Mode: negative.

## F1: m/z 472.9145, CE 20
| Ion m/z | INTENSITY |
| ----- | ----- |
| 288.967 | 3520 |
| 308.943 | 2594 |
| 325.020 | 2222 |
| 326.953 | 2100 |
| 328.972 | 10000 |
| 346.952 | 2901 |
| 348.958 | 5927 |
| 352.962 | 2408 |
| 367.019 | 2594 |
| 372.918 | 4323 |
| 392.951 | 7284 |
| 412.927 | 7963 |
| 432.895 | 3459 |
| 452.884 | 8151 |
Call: Likely inorganic or metal-containing ion. (p = 0.65). Elutes at 12.8 min.

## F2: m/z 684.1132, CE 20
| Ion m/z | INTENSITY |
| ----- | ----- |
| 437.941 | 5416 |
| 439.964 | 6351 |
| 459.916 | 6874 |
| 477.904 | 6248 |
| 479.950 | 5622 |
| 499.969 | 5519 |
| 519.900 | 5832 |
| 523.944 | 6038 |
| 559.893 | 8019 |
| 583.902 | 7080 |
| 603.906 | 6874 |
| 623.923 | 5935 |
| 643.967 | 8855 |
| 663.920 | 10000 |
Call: Likely inorganic or metal-containing ion. (p = 0.65). Elutes at 12.9 min.

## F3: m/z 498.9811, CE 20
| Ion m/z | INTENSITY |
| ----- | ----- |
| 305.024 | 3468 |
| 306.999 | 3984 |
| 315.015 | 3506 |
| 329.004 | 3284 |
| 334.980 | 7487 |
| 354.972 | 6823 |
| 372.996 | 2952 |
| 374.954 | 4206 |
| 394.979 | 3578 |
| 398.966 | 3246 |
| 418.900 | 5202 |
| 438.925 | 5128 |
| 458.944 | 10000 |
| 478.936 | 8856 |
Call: Likely inorganic or metal-containing ion. (p = 0.65). Elutes at 12.9 min.

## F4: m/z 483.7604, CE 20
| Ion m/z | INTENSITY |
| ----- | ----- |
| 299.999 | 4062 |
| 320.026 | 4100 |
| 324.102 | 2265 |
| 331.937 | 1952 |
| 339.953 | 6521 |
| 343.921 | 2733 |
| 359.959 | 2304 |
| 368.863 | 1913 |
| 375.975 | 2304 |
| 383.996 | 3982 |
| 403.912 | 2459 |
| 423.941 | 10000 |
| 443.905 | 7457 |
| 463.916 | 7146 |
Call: Likely inorganic or metal-containing ion. (p = 0.65). Elutes at 13.0 min.

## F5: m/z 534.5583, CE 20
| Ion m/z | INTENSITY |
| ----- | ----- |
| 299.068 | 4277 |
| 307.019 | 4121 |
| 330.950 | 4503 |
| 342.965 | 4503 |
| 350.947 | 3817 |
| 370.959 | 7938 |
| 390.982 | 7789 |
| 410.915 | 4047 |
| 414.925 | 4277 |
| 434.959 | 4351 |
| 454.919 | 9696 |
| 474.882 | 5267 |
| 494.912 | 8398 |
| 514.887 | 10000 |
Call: Likely inorganic or metal-containing ion. (p = 0.65). Elutes at 13.0 min.

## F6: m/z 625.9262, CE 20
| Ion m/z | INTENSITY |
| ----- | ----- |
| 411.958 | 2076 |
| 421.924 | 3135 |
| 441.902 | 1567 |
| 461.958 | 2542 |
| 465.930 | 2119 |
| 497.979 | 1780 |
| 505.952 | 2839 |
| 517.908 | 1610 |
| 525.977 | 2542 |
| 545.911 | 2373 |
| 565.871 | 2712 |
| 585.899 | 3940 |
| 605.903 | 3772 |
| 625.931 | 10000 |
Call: Likely inorganic or metal-containing ion. (p = 0.65). Elutes at 13.3 min.

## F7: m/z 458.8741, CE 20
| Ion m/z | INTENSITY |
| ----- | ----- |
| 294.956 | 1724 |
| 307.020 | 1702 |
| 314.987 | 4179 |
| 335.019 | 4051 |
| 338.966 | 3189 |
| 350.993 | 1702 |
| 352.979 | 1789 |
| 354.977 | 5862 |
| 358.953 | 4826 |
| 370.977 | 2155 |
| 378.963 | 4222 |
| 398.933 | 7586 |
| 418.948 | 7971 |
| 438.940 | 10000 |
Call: Likely inorganic or metal-containing ion. (p = 0.65). Elutes at 13.3 min.

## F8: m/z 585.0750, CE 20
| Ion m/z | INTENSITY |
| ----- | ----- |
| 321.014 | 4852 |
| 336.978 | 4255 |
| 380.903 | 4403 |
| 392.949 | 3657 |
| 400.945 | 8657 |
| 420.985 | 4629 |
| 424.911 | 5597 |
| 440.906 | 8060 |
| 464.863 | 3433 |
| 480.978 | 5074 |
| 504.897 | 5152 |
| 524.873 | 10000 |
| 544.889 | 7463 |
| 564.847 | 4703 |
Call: Likely inorganic or metal-containing ion. (p = 0.65). Elutes at 13.3 min.

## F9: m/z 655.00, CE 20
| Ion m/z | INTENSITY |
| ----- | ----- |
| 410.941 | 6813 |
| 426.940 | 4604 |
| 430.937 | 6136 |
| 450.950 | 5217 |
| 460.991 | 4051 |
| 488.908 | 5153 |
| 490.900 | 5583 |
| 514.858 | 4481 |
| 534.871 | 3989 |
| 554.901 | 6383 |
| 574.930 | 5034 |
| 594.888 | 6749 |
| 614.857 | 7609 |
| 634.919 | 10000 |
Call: Likely inorganic or metal-containing ion. (p = 0.65). Elutes at 13.4 min.

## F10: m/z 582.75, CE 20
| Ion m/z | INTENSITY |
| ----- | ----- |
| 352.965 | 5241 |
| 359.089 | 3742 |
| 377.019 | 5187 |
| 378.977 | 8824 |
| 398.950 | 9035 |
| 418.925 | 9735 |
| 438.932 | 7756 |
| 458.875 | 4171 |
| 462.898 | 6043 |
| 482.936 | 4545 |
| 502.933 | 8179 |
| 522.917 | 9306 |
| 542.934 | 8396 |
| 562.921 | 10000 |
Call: Likely inorganic or metal-containing ion. (p = 0.65). Elutes at 13.4 min.

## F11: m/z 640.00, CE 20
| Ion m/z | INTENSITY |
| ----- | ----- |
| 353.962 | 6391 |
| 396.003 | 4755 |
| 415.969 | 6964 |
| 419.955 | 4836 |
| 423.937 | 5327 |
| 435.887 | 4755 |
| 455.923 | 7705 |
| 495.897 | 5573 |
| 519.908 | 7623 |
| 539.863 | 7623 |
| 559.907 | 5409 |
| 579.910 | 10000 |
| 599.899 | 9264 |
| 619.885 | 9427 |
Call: Likely inorganic or metal-containing ion. (p = 0.65). Elutes at 13.5 min.

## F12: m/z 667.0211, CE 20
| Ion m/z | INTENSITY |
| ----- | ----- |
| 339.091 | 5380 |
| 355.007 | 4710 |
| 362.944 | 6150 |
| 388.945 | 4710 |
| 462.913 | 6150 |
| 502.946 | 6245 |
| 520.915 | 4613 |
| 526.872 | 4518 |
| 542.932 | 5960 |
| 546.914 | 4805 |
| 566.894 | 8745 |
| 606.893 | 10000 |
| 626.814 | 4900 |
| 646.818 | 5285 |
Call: Likely inorganic or metal-containing ion. (p = 0.65). Elutes at 13.5 min.

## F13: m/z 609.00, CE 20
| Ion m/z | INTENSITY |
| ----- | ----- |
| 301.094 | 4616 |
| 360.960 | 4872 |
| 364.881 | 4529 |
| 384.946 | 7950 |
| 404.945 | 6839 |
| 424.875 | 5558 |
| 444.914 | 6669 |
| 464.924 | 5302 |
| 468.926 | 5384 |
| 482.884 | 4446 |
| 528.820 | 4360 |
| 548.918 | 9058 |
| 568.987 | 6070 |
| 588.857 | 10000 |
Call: Likely inorganic or metal-containing ion. (p = 0.65). Elutes at 13.8 min.

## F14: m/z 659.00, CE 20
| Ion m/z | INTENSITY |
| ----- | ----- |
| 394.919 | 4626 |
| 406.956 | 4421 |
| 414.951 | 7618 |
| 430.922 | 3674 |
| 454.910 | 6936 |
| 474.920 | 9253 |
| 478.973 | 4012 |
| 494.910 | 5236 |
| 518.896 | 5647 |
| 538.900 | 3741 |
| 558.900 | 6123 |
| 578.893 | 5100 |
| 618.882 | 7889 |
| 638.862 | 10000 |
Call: Likely inorganic or metal-containing ion. (p = 0.65). Elutes at 13.9 min.

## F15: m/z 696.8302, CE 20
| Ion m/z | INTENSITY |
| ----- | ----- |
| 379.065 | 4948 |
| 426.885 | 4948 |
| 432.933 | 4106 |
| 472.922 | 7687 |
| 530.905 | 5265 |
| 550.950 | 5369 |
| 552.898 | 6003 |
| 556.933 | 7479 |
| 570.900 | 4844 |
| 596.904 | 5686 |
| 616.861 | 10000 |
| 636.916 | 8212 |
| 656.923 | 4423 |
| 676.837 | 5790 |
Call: Likely inorganic or metal-containing ion. (p = 0.65). Elutes at 14.0 min.

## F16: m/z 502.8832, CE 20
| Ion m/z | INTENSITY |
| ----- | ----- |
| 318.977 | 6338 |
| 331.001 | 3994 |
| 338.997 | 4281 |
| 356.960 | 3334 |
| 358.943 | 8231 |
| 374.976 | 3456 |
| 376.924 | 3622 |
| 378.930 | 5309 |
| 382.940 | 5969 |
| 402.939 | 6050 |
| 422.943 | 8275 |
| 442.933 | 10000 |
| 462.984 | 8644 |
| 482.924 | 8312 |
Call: Likely inorganic or metal-containing ion. (p = 0.65). Elutes at 14.0 min.

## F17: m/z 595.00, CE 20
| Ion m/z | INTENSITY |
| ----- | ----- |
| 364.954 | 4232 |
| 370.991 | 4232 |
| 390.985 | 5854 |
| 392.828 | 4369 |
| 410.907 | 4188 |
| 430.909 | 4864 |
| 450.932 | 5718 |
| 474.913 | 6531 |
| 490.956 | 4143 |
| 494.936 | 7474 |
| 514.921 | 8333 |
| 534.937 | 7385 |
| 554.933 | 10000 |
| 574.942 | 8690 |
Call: Likely inorganic or metal-containing ion. (p = 0.65). Elutes at 14.0 min.

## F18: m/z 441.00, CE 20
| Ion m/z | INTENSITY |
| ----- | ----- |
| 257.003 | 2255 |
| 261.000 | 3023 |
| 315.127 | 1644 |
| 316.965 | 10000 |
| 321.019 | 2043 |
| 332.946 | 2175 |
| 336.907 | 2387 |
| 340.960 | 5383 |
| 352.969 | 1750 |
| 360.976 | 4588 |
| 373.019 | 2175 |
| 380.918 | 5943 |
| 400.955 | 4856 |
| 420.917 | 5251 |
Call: Likely inorganic or metal-containing ion. (p = 0.65). Elutes at 14.1 min.

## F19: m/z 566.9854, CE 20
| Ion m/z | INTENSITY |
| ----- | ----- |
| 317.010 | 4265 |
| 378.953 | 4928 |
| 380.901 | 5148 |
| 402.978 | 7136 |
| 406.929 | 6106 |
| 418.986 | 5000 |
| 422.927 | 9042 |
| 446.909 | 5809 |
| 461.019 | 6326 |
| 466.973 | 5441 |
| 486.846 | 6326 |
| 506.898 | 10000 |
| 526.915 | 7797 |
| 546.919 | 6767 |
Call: Likely inorganic or metal-containing ion. (p = 0.65). Elutes at 14.4 min.

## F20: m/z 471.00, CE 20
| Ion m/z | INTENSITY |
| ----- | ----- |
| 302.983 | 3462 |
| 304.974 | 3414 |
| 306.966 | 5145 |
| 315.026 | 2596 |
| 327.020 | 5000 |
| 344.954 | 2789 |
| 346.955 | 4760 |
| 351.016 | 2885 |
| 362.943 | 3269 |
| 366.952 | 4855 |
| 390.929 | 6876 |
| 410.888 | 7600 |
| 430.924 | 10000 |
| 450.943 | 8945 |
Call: Likely inorganic or metal-containing ion. (p = 0.65). Elutes at 14.4 min.

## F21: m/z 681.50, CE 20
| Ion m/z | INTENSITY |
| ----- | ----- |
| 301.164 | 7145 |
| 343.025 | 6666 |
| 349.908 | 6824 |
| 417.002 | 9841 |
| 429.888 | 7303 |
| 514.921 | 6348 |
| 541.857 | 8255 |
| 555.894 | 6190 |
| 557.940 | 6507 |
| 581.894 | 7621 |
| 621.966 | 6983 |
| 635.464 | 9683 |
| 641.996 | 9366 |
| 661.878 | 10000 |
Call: Likely inorganic or metal-containing ion. (p = 0.65). Elutes at 14.5 min.

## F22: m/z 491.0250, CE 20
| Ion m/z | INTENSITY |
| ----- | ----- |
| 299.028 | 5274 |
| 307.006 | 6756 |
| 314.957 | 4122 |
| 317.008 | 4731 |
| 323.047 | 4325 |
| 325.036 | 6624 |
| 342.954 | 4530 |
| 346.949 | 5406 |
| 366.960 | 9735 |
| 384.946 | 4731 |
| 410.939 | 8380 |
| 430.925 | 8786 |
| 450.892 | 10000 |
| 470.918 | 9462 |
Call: Likely inorganic or metal-containing ion. (p = 0.65). Elutes at 14.6 min.

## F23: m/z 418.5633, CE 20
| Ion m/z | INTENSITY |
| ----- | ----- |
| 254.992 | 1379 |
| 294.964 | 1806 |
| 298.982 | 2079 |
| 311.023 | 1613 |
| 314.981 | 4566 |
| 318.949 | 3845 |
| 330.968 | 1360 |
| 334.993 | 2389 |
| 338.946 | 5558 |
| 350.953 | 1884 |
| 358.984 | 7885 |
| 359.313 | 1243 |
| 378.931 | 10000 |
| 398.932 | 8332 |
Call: Likely inorganic or metal-containing ion. (p = 0.65). Elutes at 14.6 min.

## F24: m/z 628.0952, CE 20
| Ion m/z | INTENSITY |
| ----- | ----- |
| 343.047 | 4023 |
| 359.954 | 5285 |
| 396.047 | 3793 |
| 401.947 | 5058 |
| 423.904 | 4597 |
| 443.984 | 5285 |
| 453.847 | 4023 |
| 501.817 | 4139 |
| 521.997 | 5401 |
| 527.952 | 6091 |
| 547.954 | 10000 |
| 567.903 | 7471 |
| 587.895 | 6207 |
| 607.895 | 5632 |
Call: Likely inorganic or metal-containing ion. (p = 0.65). Elutes at 14.7 min.

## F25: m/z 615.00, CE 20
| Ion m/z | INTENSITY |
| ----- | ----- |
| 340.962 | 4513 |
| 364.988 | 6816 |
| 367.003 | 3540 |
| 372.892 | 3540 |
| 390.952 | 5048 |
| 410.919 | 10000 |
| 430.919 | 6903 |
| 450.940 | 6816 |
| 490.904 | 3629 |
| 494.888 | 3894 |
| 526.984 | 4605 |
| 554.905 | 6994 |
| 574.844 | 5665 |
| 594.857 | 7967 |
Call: Likely inorganic or metal-containing ion. (p = 0.65). Elutes at 14.8 min.

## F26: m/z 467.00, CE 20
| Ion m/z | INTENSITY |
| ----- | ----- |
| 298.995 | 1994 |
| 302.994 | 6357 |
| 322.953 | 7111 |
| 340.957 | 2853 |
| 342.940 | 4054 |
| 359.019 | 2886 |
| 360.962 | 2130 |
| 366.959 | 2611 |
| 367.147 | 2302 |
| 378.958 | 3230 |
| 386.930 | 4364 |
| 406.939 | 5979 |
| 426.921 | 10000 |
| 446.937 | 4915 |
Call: Likely inorganic or metal-containing ion. (p = 0.65). Elutes at 14.8 min.

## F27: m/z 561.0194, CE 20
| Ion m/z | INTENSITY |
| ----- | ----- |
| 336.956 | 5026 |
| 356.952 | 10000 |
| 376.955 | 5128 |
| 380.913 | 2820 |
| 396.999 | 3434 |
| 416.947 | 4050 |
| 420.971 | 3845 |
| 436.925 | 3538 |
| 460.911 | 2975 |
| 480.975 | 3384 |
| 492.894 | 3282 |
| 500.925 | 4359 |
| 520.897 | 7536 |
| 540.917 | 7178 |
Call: Likely inorganic or metal-containing ion. (p = 0.65). Elutes at 14.9 min.

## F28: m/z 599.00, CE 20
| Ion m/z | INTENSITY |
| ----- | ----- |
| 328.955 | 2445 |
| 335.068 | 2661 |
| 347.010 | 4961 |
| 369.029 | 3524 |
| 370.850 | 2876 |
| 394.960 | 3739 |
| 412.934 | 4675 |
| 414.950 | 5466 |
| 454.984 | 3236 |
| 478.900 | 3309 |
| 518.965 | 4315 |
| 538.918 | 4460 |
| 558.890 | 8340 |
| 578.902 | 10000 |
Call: Likely inorganic or metal-containing ion. (p = 0.65). Elutes at 14.9 min.

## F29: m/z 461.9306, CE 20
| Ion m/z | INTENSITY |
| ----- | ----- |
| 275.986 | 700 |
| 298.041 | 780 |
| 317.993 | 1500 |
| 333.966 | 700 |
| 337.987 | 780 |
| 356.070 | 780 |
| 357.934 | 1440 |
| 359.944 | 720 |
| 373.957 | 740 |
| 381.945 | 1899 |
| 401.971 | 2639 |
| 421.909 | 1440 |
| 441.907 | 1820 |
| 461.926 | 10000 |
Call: Likely inorganic or metal-containing ion. (p = 0.65). Elutes at 14.9 min.

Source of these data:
Organism: Mus musculus
Instrument: ABI Sciex 5500 QTrap
Genotype: wild type
Time: embryonic day 18.5
Material: embryonic eye lens
Method: precursor scan 283, negative mode, C18
This injection: chromatography: Reversed phase; Thermo Accucore C18 (100 x 4.6mm, 2um); sample source: Eye lens tissue
Study: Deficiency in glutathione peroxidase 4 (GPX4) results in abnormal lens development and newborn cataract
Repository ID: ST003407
